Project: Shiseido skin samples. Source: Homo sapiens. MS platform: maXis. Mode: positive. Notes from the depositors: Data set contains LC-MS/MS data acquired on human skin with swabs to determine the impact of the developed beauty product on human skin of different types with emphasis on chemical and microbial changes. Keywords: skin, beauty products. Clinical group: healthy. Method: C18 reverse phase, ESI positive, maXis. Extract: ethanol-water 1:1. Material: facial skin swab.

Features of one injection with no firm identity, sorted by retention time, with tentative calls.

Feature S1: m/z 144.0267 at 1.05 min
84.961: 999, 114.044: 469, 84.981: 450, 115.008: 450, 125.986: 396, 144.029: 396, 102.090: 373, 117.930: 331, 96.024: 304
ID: Reads as inorganic or metal-containing ion. This scan alone may not settle the call.

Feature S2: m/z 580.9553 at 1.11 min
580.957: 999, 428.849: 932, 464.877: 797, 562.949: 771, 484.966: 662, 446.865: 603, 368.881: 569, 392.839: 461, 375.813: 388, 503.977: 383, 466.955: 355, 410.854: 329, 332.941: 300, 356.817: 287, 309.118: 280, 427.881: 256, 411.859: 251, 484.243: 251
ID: Neutral losses: H2O to 562.949. No confident formula. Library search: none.

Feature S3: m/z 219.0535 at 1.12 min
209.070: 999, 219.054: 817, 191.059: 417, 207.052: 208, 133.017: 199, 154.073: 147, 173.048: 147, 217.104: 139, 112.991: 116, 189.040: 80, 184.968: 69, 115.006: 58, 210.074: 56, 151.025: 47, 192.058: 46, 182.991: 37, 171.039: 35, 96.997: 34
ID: Probably not a sample metabolite as such: calcium adduct ion, CaC7H15O5+. This scan alone may not settle the call.

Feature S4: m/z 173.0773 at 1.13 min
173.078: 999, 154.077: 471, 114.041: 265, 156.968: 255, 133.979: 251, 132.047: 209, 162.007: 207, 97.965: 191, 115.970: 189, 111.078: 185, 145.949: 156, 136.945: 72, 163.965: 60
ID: Best ion formula, uncertain: C6H14NaO4+. This ion alone may not settle the call. Much of the strong signal is not assigned to this ion.

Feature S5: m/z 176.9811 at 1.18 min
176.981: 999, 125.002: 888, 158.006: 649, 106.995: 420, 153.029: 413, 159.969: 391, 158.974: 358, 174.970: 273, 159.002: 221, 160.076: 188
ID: Best ion formula, uncertain: C6H2NaO5+. This ion alone may not settle the call.

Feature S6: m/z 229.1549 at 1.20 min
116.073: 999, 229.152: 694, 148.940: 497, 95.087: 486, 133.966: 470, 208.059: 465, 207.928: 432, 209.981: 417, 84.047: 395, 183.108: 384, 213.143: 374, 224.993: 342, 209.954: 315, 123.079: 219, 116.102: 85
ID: Composition C11H21N2O3+; not identified further. This scan alone may not settle the call.

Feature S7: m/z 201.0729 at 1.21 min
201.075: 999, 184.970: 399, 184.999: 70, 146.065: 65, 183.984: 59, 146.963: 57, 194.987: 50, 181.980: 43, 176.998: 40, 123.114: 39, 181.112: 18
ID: Reads as inorganic or metal-containing ion. This scan alone may not settle the call.

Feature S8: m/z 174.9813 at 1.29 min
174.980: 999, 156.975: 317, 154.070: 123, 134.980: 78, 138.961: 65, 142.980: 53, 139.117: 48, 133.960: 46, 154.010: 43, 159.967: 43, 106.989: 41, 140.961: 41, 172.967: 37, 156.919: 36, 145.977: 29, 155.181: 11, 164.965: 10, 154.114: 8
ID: Reads as inorganic or metal-containing ion. This scan alone may not settle the call.

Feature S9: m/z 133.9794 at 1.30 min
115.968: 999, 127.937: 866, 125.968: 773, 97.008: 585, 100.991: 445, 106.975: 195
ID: Reads as inorganic or metal-containing ion. This scan alone may not settle the call.

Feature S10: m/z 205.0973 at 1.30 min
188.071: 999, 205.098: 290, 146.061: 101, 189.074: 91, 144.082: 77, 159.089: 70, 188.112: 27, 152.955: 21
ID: Likely Tryptophan, NC(Cc1c[nH]c2ccccc12)C(=O)O (C11H12N2O2, [M+H]+). Likely class: Indoles and derivatives. This scan alone may not settle the call.
Structure candidates for C11H12N2O2 [M+H]+, most likely first: Tryptophan, NC(Cc1c[nH]c2ccccc12)C(=O)O 72%; something else 28%
Peak formulas, by exact mass: 144.082 C10H10N+; 146.061 C9H8NO+; 188.071 C11H10NO2+; 205.098 precursor

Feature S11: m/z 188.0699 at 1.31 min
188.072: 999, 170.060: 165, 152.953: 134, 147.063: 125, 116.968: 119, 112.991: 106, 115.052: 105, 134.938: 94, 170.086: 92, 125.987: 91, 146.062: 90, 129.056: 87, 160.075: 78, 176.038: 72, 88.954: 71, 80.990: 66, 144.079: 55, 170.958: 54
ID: Best ion formula, uncertain: C11H10NO2+.

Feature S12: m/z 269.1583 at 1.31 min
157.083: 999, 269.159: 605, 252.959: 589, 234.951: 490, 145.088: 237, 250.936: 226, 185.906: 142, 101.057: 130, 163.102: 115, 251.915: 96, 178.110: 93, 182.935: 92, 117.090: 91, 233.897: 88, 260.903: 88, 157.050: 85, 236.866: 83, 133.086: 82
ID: Best ion formula, uncertain: C11H25O7+. This scan alone may not settle the call. Much of the strong signal is not assigned to this ion.

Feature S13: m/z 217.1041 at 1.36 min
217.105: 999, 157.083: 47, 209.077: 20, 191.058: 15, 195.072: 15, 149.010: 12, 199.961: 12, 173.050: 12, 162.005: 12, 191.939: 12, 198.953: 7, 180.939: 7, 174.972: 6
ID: Best ion formula, uncertain: C6H13N6O3+.

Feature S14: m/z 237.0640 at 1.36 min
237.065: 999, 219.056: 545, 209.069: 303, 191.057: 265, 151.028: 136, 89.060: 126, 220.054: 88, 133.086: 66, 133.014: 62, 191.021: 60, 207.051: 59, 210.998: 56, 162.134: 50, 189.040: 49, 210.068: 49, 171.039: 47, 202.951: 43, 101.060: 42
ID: Best ion formula, uncertain: C14H9N2O2+. This scan alone may not settle the call.
Peak formulas, by exact mass: 209.069 C13H9N2O+; 237.065 precursor

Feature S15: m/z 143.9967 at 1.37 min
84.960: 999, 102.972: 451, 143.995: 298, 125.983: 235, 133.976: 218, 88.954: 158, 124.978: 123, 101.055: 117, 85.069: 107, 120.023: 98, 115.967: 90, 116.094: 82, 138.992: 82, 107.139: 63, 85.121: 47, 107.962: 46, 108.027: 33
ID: Reads as inorganic or metal-containing ion.

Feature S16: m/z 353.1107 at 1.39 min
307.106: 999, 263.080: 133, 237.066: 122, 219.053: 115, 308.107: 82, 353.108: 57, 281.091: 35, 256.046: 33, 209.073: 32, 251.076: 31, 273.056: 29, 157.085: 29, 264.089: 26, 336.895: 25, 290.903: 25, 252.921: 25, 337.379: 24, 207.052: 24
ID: Best ion formula, uncertain: C19H17N2O5+. This scan alone may not settle the call.
Peak formulas, by exact mass: 237.066 C14H9N2O2+; 307.106 C18H15N2O3+

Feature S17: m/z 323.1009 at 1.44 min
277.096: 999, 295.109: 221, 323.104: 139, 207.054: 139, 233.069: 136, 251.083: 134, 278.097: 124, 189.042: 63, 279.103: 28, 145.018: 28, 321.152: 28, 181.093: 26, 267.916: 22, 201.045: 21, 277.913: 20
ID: Best ion formula, uncertain: C18H15N2O4+. This scan alone may not settle the call.
Structure candidates for C18H14N2O4 [M+H]+, most likely first: CC(C(=O)O)N1C(=O)c2ccccc2N2C(=O)c3ccccc3C21 (in silico) 12%; something else 88%
Peak formulas, by exact mass: 207.054 C13H7N2O+; 233.069 C15H9N2O+; 251.083 C15H11N2O2+; 277.096 C17H13N2O2+; 295.109 C17H15N2O3+; 323.104 precursor

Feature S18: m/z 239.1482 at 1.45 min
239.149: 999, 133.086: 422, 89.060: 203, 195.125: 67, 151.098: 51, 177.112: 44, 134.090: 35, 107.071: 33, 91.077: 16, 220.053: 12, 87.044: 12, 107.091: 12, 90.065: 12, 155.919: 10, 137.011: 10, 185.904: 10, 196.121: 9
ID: Likely pentaethylene glycol, OCCOCCOCCOCCOCCO (C10H22O6, [M+H]+).
Structure candidates for C10H22O6 [M+H]+, most likely first: pentaethylene glycol, OCCOCCOCCOCCOCCO 86%; something else 14%
Peak formulas, by exact mass: 89.060 C4H9O2+ (*CCOCCO); 107.071 C4H11O3+ (*OCCOCCO); 133.086 C6H13O3+ (*CCOCCOCCO); 151.098 C6H15O4+ (*OCCOCCOCCO); 177.112 C8H17O4+ (*CCOCCOCCOCCO); 239.149 precursor

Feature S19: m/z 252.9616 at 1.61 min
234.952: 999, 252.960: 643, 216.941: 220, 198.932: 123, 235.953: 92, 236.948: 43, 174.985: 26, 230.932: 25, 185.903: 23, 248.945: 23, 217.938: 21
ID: Reads as inorganic or metal-containing ion.

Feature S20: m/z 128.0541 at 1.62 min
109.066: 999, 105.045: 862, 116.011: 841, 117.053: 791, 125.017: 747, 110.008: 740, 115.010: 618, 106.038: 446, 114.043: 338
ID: Best ion formula, uncertain: C6H10NS+. This scan alone may not settle the call. Much of the strong signal is not assigned to this ion.

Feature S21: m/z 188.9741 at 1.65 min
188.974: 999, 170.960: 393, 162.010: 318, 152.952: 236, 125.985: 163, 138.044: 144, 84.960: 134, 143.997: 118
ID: Reads as inorganic or metal-containing ion.

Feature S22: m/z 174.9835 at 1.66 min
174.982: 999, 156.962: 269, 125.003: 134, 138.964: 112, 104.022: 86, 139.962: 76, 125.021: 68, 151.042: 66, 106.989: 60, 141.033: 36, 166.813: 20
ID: Reads as inorganic or metal-containing ion.

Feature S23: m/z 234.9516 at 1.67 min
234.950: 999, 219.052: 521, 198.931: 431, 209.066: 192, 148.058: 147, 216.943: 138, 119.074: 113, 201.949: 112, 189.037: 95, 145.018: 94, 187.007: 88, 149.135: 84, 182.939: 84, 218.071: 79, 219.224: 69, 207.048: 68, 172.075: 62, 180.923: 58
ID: Reads as inorganic or metal-containing ion. This scan alone may not settle the call.

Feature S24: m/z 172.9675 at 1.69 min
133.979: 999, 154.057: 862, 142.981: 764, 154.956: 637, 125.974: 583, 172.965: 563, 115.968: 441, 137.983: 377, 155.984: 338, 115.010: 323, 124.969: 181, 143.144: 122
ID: Reads as inorganic or metal-containing ion. This scan alone may not settle the call.

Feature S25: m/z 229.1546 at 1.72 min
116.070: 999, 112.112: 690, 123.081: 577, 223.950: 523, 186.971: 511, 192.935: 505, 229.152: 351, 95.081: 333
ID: Ion C11H21N2O3+, likely [M+H]+ of C11H20N2O3; structure open. Likely class: Carboxylic acids and derivatives. This scan alone may not settle the call.
Peak formulas, by exact mass: 112.112 C7H14N+; 116.070 C5H10NO2+; 123.081 C8H11O+
